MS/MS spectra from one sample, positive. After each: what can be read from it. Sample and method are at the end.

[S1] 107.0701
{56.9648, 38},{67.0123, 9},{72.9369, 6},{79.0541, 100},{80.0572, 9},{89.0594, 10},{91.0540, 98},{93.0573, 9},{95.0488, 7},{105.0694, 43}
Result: Composition C4H11O3+; not identified further. Much of the strong signal is not assigned to this ion. Retention 224 s.

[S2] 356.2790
{118.0776, 19} (C9H10+•),{123.0438, 32} (C7H7O2+),{159.0801, 5} (C11H11O+),{160.1244, 8},{161.0957, 100} (C11H13O+),{175.1115, 9} (C12H15O+),{176.1190, 36} (C12H16O+•),{177.0905, 51} (C11H13O2+),{249.1841, 95},{250.1884, 4}
Result: [M+NH4]+ of C20H34O4; best candidate, uncertain: 1,4-bis(2-tert-butylperoxypropan-2-yl)benzene, CC(C)(C)OOC(C)(C)c1ccc(C(C)(C)OOC(C)(C)C)cc1. (p = 0.56). Retention 213 s.
Possible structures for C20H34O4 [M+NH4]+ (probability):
  1,4-bis(2-tert-butylperoxypropan-2-yl)benzene, CC(C)(C)OOC(C)(C)c1ccc(C(C)(C)OOC(C)(C)C)cc1: 0.56
  something else: 0.44

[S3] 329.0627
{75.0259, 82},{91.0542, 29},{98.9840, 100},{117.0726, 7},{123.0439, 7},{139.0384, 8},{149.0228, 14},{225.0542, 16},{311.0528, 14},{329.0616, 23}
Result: Precursor loses H2O to 311.0528. Small ions: 123.0439 C7H7O2+, 91.0542 C7H7+. Retention 230 s.

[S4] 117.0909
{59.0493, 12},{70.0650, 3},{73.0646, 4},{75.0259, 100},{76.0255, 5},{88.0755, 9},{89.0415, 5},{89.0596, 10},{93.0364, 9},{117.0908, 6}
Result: Composition C6H13O2+; not identified further. This scan alone may not settle the call. Much of the strong signal is not assigned to this ion. Retention 233 s.

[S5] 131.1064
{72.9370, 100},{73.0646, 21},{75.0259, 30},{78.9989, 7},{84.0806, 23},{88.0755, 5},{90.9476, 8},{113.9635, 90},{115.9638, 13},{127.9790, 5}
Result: Small ions: 84.0806 C5H10N+, 73.0646 C4H9O+. Retention 224 s.

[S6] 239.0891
{59.0493, 33} (C3H7O+),{91.0540, 7} (C7H7+),{103.0753, 4} (C5H11O2+),{105.0333, 100} (C7H5O+),{151.0388, 4},{162.9695, 4},{163.0750, 65} (C10H11O2+ (H5NaO3 lost)),{193.0151, 5},{221.0831, 7},{239.0882, 18} (C10H16NaO5+ precursor)
Result: [M+Na]+ of C10H16O5; best candidate, uncertain: Lactone G (AA-DEG), O=C1CCCCC(=O)OCCOCCO1. Another ion of the same compound would help confirm this. (p = 0.57). Retention 234 s.

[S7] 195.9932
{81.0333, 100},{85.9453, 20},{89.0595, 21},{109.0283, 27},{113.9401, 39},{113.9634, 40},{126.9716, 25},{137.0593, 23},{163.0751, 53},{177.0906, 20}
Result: Unknown. Retention 226 s.

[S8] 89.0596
{56.9650, 15},{61.0285, 100} (C2H5O2+ (C2H4 lost)),{70.0651, 5},{72.0443, 10},{72.0807, 3},{89.0592, 5} (C4H9O2+ precursor)
Result: [M+H]+ of C4H8O2; a weak lead is Ethyl acetate, CCOC(C)=O or something close to it. (p = 0.51). Retention 231 s.
Possible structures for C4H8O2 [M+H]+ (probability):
  Ethyl acetate, CCOC(C)=O: 0.42
  something else: 0.58

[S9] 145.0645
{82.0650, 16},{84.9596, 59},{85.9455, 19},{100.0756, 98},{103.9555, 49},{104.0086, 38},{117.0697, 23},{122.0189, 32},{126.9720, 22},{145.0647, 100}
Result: Composition C10H9O+; not identified further. Another ion of the same compound would help confirm this. Much of the strong signal is not assigned to this ion. Retention 230 s.

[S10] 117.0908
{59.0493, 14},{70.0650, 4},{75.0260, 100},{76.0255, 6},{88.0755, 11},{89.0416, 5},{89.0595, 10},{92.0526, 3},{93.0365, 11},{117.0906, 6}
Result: Composition C6H13O2+; not identified further. This scan alone may not settle the call. Much of the strong signal is not assigned to this ion. Retention 212 s.

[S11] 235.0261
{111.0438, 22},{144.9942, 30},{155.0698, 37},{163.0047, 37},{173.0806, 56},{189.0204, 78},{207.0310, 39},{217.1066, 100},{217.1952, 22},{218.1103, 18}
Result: Precursor loses CO to 207.0310, CH2O2 to 189.0204, SO3 to 155.0698. Small ions: 155.0698 C8H11O3+, 111.0438 C6H7O2+. Retention 233 s.

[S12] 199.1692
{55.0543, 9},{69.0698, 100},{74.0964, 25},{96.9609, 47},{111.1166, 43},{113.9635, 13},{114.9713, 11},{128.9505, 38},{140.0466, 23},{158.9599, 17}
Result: Ion C12H23O2+, likely [M+H]+ of C12H22O2; structure open. Much of the strong signal is not assigned to this ion. Retention 233 s.

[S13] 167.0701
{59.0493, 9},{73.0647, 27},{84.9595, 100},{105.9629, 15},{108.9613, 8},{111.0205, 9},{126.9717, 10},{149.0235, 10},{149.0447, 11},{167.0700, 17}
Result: Ion C9H11O3+, likely [M+H]+ of C9H10O3; structure open. Much of the strong signal is not assigned to this ion. Retention 215 s.

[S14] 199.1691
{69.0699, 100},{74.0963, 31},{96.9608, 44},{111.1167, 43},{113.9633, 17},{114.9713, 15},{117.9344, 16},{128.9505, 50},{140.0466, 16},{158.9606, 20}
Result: Ion C12H23O2+, likely [M+H]+ of C12H22O2; structure open. Much of the strong signal is not assigned to this ion. Retention 211 s.

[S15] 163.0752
{57.0701, 11},{84.9595, 15},{89.0595, 16},{101.9644, 7},{105.0334, 33} (C7H5O+ (C3H6O lost)),{117.0698, 11} (C9H9+ (CH2O2 lost)),{121.0646, 22} (C8H9O+ (C2H2O lost)),{145.0646, 100} (C10H9O+ (H2O lost)),{146.0680, 10},{163.0752, 36} (C10H11O2+ precursor)
Result: Ion C10H11O2+, likely [M+H]+ of C10H10O2; structure open. (p = 0.78). Retention 231 s.
Possible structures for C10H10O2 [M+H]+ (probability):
  Benzoylacetone, CC(=O)CC(=O)c1ccccc1: 0.34
  something else: 0.66

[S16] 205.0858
{57.0699, 10} (C4H9+),{87.0439, 8} (C4H7O2+),{96.9608, 13},{113.9636, 9},{128.9509, 14},{141.9582, 12},{145.9294, 30},{149.0230, 100} (C8H5O3+ (C4H8 lost)),{161.0599, 12} (C10H9O2+ (C2H4O lost)),{163.9402, 26}
Result: [M+H-H2O]+ of C12H14O4; best candidate, uncertain: Monobutyl phthalate, CCCCOC(=O)c1ccccc1C(=O)O. Likely class: Benzene and substituted derivatives. (p = 0.59). Retention 233 s.
Possible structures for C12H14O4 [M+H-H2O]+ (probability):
  Monobutyl phthalate, CCCCOC(=O)c1ccccc1C(=O)O: 0.59
  something else: 0.41

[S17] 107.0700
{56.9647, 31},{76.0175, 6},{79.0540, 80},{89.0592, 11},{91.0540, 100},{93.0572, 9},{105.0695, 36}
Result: Composition C4H11O3+; not identified further. Much of the strong signal is not assigned to this ion. Retention 213 s.

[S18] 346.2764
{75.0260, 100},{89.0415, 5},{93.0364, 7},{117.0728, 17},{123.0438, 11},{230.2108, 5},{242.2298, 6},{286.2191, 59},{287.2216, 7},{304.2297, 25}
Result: Precursor loses C3H6 to 304.2297. Formula candidates: C19H40NO2S+ (score 0.56, explains 69%). Top candidate: [M+H]+ of C19H39NO2S. Under C19H40NO2S+: fragments: 304.2297 C16H34NO2S+, 286.2191 C16H32NOS+, 230.2108 C13H28NO2+, 117.0728 C6H13S+, 93.0364 C3H9OS+, 89.0415 C4H9S+, 75.0260 C3H7S+. Retention 217 s.

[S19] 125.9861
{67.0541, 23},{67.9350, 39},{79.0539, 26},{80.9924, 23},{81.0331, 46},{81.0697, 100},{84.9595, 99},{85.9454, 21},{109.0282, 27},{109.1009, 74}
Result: No annotation. Retention 222 s.

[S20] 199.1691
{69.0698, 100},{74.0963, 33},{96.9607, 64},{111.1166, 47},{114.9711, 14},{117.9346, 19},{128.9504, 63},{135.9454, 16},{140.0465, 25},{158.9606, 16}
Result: Ion C12H23O2+, likely [M+H]+ of C12H22O2; structure open. Much of the strong signal is not assigned to this ion. Retention 222 s.

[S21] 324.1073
{123.0437, 48} (C7H7O2+),{155.0335, 81} (C7H7O4+),{161.0594, 91} (C10H9O2+),{185.0591, 25} (C12H9O2+),{197.0595, 55} (C13H9O2+),{215.0698, 22} (C13H11O3+),{225.0541, 100} (C14H9O3+ (CH9NO4 lost)),{243.0647, 34} (C14H11O4+ (CH7NO3 lost)),{253.0490, 27} (C15H9O4+ (H9NO3 lost)),{271.0598, 32} (C15H11O5+ (2 H2O + NH3 lost))
Result: Ion C15H18NO7+, likely [M+NH4]+ of C15H14O7; structure open. (p = 0.87). Retention 215 s.

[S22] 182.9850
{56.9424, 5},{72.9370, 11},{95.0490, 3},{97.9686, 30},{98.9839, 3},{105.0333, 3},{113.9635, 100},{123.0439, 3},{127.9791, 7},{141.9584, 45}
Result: Likely inorganic or metal-containing ion. (p = 0.80). Retention 224 s.

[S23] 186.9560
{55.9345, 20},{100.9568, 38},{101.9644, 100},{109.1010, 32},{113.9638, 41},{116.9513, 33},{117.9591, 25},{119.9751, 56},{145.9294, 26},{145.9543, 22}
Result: Likely inorganic or metal-containing ion. (p = 0.80). Retention 218 s.

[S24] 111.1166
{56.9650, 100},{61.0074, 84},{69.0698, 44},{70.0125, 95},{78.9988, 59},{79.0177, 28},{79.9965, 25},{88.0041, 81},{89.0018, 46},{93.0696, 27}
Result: Best ion formula, uncertain: C8H15+. Possibly formed in the source. Much of the strong signal is not assigned to this ion. Retention 232 s.

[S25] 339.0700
{52.9163, 5},{123.0437, 100} (C7H7O2+),{137.0232, 8} (C7H5O3+),{139.0388, 14} (C7H7O3+),{176.9128, 7},{229.0521, 8},{285.0729, 12}
Result: Best ion formula, uncertain: C15H15O9+. Another ion of the same compound would help confirm this. (p = 0.55). Retention 222 s.

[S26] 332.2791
{91.0539, 4} (C7H7+),{98.9843, 15},{123.0442, 14} (C7H7O2+),{149.0596, 40},{150.8988, 4},{161.0587, 5},{171.9060, 4},{296.2580, 22} (C18H34NO2+ (2 H2O lost)),{314.2683, 28} (C18H36NO3+ (H2O lost)),{332.2784, 100} (C18H38NO4+ precursor)
Result: Ion C18H38NO4+, likely [M+H]+ of C18H37NO4; structure open. (p = 0.87). Retention 227 s.

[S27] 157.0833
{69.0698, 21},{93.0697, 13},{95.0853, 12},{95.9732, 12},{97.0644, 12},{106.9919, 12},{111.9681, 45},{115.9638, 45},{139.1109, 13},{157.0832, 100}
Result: Best ion formula, uncertain: C6H14NaO3+. Another ion of the same compound would help confirm this. Much of the strong signal is not assigned to this ion. Retention 221 s.

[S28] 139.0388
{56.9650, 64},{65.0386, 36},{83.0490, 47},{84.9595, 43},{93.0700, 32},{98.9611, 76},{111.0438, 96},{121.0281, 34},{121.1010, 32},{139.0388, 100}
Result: Composition C7H7O3+; not identified further. Possibly formed in the source. Retention 228 s.

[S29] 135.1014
{73.0647, 100} (C4H9O+ (piece *CCOCC)),{74.0679, 5},{89.0595, 24} (C4H9O2+ (C2H6O lost))
Result: [M+H]+ of C6H14O3, probably 2-(2-Ethoxyethoxy)ethanol, CCOCCOCCO. (p = 0.80). Retention 221 s.
Possible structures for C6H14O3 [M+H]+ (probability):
  2-(2-Ethoxyethoxy)ethanol, CCOCCOCCO: 0.80
  something else: 0.20

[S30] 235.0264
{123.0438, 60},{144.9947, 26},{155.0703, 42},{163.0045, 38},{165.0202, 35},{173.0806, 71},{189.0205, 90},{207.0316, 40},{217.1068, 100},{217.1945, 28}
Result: Precursor loses CO to 207.0316, CH2O2 to 189.0205, SO3 to 155.0703. Small ions: 155.0703 C8H11O3+, 123.0438 C7H7O2+. Retention 212 s.

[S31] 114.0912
{59.0492, 1} (C3H7O+ (C3H5N lost)),{67.0543, 2} (C5H7+ (CH5NO lost)),{69.0699, 10} (C5H9+ (CH3NO lost)),{72.0443, 2} (C3H6NO+ (C3H6 lost)),{72.9370, 11},{73.0647, 3} (C4H9O+ (C2H3N lost)),{79.0541, 7} (C6H7+ (H2O + NH3 lost)),{96.0806, 5} (C6H10N+ (H2O lost)),{97.0647, 4} (C6H9O+ (NH3 lost)),{114.0912, 100} (C6H12NO+ precursor)
Result: [M+H]+ of C6H11NO; best candidate, uncertain: Caprolactam, OC1=NCCCCC1. (p = 0.65). Retention 234 s.
Possible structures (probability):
  Caprolactam, OC1=NCCCCC1 as [M+H]+: 0.65
  Aminocaproic acid, NCCCCCC(=O)O as [M+H-H2O]+: 0.04
  something else: 0.31

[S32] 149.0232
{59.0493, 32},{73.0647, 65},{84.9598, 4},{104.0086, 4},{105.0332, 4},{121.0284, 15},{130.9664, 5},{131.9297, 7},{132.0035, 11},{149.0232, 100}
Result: Best ion formula, uncertain: C8H5O3+. Possibly formed in the source. Retention 215 s.

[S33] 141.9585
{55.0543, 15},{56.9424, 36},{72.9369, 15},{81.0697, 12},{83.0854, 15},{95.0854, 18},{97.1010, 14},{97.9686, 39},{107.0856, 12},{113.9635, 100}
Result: Likely iron adduct ion: FeC3H4NO2+. (p = 0.97). Retention 231 s.

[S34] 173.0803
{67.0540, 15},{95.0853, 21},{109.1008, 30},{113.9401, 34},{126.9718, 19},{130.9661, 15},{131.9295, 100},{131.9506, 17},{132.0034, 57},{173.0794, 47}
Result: Best ion formula, uncertain: C8H13O4+. Possibly formed in the source. Much of the strong signal is not assigned to this ion. Retention 221 s.

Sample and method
The study covers: Aspergillaceae sp., Meruliaceae sp.
MS platform: Q Exactive Plus
Preparation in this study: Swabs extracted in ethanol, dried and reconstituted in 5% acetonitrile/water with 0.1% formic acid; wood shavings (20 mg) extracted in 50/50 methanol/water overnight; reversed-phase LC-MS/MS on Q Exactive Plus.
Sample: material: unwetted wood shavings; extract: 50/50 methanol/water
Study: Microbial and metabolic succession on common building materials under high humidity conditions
